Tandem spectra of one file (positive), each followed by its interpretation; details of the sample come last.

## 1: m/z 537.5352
282.279 100 C18H36NO+
281.295 29 C18H37N2+
299.306 20 C18H39N2O+
537.536 6 C34H69N2O2+ (precursor)
-> [M+H]+ of C34H68N2O2; probably N-[2-(hexadecanoylamino)ethyl]hexadecanamide, CCCCCCCCCCCCCCCC(=O)NCCNC(=O)CCCCCCCCCCCCCCC or a near isomer. Likely class: Fatty Acyls. Confidence 0.73. tR 11.6 min.
Possible structures for C34H68N2O2 [M+H]+ (probability): N-[2-(hexadecanoylamino)ethyl]hexadecanamide, CCCCCCCCCCCCCCCC(=O)NCCNC(=O)CCCCCCCCCCCCCCC, p=0.73; 2-hexyl-N-[2-(2-hexyldecanoylamino)ethyl]decanamide, CCCCCCCCC(CCCCCC)C(=O)NCCNC(=O)C(CCCCCC)CCCCCCCC, p=0.04; other, p=0.23

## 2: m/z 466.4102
89.060 100
133.086 53
449.385 24
239.149 20 C10H23O6+
85.101 19 C6H13+
177.113 10
151.097 7 C6H15O4+
83.086 5 C6H11+
97.065 5 C6H9O+
97.101 4 C7H13+
195.124 4 C8H19O5+
95.086 4 C7H11+
299.295 4
343.320 3
111.117 3
-> Tentatively CCCCCCCCCCCCCCCOCCOCCOCCOCCOCCO or a related isomer (C25H52O6, [M+NH4]+). Confidence 0.53. tR 11.6 min.
Possible structures for C25H52O6 [M+NH4]+ (probability): CCCCCCCCCCCCCCCOCCOCCOCCOCCOCCO, p=0.53; other, p=0.47

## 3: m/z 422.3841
89.060 100
195.123 43 C8H19O5+
133.086 38
405.358 31 C23H49O5+ (NH3 lost)
85.101 18 C6H13+
177.112 12
107.070 9 C4H11O3+
151.096 7 C6H15O4+
97.065 6 C6H9O+
130.087 6
99.044 6 C5H7O2+
97.101 5 C7H13+
83.086 4 C6H11+
109.101 3
-> Tentatively 2-[2-[2-(2-pentadecoxyethoxy)ethoxy]ethoxy]ethanol, CCCCCCCCCCCCCCCOCCOCCOCCOCCO or a related isomer (C23H48O5, [M+NH4]+). Confidence 0.55. tR 11.6 min.
Possible structures for C23H48O5 [M+NH4]+ (probability): 2-[2-[2-(2-pentadecoxyethoxy)ethoxy]ethoxy]ethanol, CCCCCCCCCCCCCCCOCCOCCOCCOCCO, p=0.55; other, p=0.45

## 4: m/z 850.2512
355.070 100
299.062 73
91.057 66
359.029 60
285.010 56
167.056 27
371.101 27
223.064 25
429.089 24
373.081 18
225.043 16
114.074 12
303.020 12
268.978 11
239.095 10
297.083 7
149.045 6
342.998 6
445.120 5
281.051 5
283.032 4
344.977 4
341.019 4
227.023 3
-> Reads as siloxane background ion. Confidence 0.95. tR 11.6 min.

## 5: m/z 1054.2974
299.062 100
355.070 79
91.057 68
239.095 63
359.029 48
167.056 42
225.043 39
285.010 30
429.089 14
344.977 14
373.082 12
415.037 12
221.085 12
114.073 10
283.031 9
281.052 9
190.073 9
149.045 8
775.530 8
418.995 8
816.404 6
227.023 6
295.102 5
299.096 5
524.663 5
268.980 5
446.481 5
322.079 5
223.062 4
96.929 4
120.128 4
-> Reads as siloxane background ion. Confidence 0.95. tR 11.7 min.

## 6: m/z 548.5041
228.196 100 C13H26NO2+
154.123 82 C9H16NO+
210.186 20 C13H24NO+
109.101 15 C8H13+
548.504 13 C35H66NO3+ (precursor)
211.189 10
474.432 7 C31H56NO2+ (C4H10O lost)
95.086 6 C7H11+
137.097 6 C9H13O+
-> Ion formula probably C35H66NO3+. This spectrum alone may not be enough to confirm it. Confidence 0.59. tR 11.7 min.

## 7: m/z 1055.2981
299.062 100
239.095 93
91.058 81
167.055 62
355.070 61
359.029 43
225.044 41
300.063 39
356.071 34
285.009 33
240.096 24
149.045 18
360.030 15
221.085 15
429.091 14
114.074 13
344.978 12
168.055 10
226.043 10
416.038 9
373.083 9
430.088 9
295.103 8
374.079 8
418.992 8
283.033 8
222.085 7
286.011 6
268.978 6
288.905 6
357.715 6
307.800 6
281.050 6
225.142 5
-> Reads as siloxane background ion. Confidence 0.95. tR 11.9 min.

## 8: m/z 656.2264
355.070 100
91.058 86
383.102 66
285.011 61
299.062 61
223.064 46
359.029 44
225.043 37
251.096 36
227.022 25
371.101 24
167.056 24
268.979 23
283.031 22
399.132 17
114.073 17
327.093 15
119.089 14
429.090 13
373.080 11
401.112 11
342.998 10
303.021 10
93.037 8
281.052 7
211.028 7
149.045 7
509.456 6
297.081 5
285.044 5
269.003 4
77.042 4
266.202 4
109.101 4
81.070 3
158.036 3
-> Reads as siloxane background ion. Confidence 0.95. tR 11.9 min.

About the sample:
Source given for the study: environmental samples
Instrument: Q Exactive
Preparation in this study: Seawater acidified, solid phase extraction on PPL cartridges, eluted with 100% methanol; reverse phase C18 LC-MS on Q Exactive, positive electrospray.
Extract: solid phase extraction (PPL), methanol
Method: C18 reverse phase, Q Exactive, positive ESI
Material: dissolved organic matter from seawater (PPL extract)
Project: Lab ETNP 2017 and 2018
Repository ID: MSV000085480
